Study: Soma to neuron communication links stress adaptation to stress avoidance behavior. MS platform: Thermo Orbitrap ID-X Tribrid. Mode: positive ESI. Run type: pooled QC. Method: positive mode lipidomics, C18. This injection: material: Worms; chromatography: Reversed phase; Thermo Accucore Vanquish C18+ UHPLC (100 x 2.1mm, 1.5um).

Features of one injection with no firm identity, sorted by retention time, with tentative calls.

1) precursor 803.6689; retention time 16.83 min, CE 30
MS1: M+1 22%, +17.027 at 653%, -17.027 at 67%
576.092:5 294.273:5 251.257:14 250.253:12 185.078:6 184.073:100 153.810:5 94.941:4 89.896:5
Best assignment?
Tentatively the lipid PC O-38:1 (C46H92NO7P, [M+H]+). The selected precursor is its M+1 isotope peak.

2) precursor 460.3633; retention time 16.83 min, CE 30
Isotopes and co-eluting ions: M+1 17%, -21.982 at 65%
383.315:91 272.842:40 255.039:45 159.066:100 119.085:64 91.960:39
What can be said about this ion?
Ion formula C25H50NO6+; adduct and structure open. A better scan would help confirm this.

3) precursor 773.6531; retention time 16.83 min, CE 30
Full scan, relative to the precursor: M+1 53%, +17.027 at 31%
648.897:5 508.136:5 352.765:5 184.073:100[C5H15NO4P+]
Identity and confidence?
Likely formula C44H89N2O6P ([M+H]+, ion C44H90N2O6P+).

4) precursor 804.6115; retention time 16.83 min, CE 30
605.546:12 440.200:10 428.789:11 185.078:10 184.073:100[C5H15NO4P+] 129.976:8 107.121:8
Annotation?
Best ion formula, uncertain: C44H87NO9P+. A better scan would help confirm this.

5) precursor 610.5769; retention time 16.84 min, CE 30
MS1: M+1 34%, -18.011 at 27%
236.237:100[C16H30N+] 100.941:15 86.037:16 77.918:15 76.007:13
What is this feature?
Likely the lipid Cer 38:1;O3 (C38H75NO4, [M+H]+).

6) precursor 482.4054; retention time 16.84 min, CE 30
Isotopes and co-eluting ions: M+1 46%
283.175:48[C12H27O7+ (loss of C13H29N)] 279.776:21 177.112:27 133.086:82 89.059:100
What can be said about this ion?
Tentatively CCCCCCCCCCCCCOCCOCCOCCOCCOCCOCCO or a related isomer (C25H52O7, [M+NH4]+). Class: Organooxygen compounds.
Possible structures for C25H52O7 [M+NH4]+ (probability): 0.45 CCCCCCCCCCCCCOCCOCCOCCOCCOCCOCCO | 0.55 other

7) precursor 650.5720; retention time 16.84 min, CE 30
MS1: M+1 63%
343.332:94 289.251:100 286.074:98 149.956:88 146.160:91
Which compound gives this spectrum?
Best ion formula, uncertain: C40H76NO5+. A better scan would help confirm this. Much of the strong signal is not assigned to this ion.

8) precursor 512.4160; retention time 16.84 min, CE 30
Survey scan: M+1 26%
349.042:32 343.964:36 283.262:37 256.263:40[C16H34NO+] 133.086:100[C6H13O3+] 89.060:87[C4H9O2+] 59.061:33
What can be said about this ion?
Best ion formula, uncertain: C26H58NO8+.

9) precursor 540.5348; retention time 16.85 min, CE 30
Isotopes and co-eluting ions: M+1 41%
540.534:100[C34H70NO3+ precursor] 389.806:5 379.852:5 327.203:7 311.294:28[C20H39O2+] 284.296:14 283.264:6 274.276:5 256.263:35[C16H34NO+] 133.086:17 89.060:16 60.060:5
Identity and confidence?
Best ion formula, uncertain: C34H70NO3+.

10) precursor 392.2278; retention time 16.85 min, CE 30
168.037:6 167.035:11 150.027:45 149.023:100[C8H5O3+] 88.112:4 71.086:10[C5H11+] 57.070:9[C4H9+]
What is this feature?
Best ion formula, uncertain: C18H34NO8+. This spectrum alone may not be enough to confirm it. The spectrum may be mixed.

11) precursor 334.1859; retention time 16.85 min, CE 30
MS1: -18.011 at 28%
131.050:69 108.962:57 101.060:81[C5H9O2+] 97.065:100[C6H9O+] 95.085:58[C7H11+] 74.976:69
Annotation?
Ion formula C15H28NO7+; adduct and structure open. A better scan would help confirm this.

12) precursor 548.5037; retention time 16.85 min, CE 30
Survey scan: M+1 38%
167.070:37[C9H11O3+] 150.063:28 149.060:93[C9H9O2+] 107.049:100[C7H7O+] 88.974:19 59.060:26
Best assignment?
Likely Irganox 1076, CCCCCCCCCCCCCCCCCCOC(=O)CCc1cc(C(C)(C)C)c(O)c(C(C)(C)C)c1 or a close isomer (C35H62O3, [M+NH4]+).
Possible structures for C35H62O3 [M+NH4]+ (probability): 0.30 Irganox 1076, CCCCCCCCCCCCCCCCCCOC(=O)CCc1cc(C(C)(C)C)c(O)c(C(C)(C)C)c1 | 0.23 hexacosyl 3-(4-hydroxyphenyl)propanoate, CCCCCCCCCCCCCCCCCCCCCCCCCCOC(=O)CCc1ccc(O)cc1 | 0.47 other

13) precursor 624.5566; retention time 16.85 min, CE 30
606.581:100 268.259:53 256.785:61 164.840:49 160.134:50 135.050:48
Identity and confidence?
Best ion formula, uncertain: C38H74NO5+. A better scan would help confirm this. Much of the strong signal is not assigned to this ion.

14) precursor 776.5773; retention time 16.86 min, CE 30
636.619:22 528.235:21 449.916:20 306.136:19 305.290:19 185.078:24 184.073:100[C5H15NO4P+]
What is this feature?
Likely the lipid PS O-36:1 (C42H82NO9P, [M+H]+). A better scan would help confirm this. The spectrum may be mixed.

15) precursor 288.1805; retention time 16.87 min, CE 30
227.201:34 116.982:17[C3HO5+ (loss of C11H25N)] 106.086:100[C4H12NO2+ (loss of C10H14O3)] 99.060:21 88.076:54[C4H10NO+]
Identity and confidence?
Ion formula C14H26NO5+; adduct and structure open. A better scan would help confirm this. The spectrum may be mixed.

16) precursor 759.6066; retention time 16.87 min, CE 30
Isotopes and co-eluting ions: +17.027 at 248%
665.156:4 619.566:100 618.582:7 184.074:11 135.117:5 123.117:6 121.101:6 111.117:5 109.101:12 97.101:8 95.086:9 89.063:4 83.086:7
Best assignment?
Small ions: 123.117 C9H15+, 121.101 C9H13+, 109.101 C8H13+, 97.101 C7H13+, 95.086 C7H11+, 83.086 C6H11+.

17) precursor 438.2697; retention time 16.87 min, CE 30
239.151:45[C13H21NO3+•] 134.889:44 133.086:94[C6H13O3+] 89.060:100[C4H9O2+]
Which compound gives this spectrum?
Best ion formula, uncertain: C20H40NO9+. Another ion of the same compound would help confirm this. The spectrum may be mixed.

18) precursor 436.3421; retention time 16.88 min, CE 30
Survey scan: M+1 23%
340.042:8 230.205:9 167.034:16[C8H7O4+] 149.023:100[C8H5O3+] 71.086:10[C5H11+]
Annotation?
Likely formula C26H42O4 ([M+NH4]+, ion C26H46NO4+).
Possible structures for C26H42O4 [M+NH4]+ (probability): 0.11 Dinonyl phthalate, CCCCCCCCCOC(=O)c1ccccc1C(=O)OCCCCCCCCC | 0.05 Octyl decyl phthalate, CCCCCCCCCCOC(=O)c1ccccc1C(=O)OCCCCCCCC | 0.04 1-O-heptyl 2-O-undecyl benzene-1,2-dicarboxylate, CCCCCCCCCCCOC(=O)c1ccccc1C(=O)OCCCCCCC | 0.03 bis(2-ethylheptyl) benzene-1,2-dicarboxylate, CCCCCC(CC)COC(=O)c1ccccc1C(=O)OCC(CC)CCCCC | 0.77 other

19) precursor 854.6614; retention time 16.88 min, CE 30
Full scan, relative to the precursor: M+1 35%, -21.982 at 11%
184.073:100[C5H15NO4P+]
Annotation?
Likely formula C49H92NO8P ([M+H]+, ion C49H93NO8P+). Class: Glycerophospholipids.
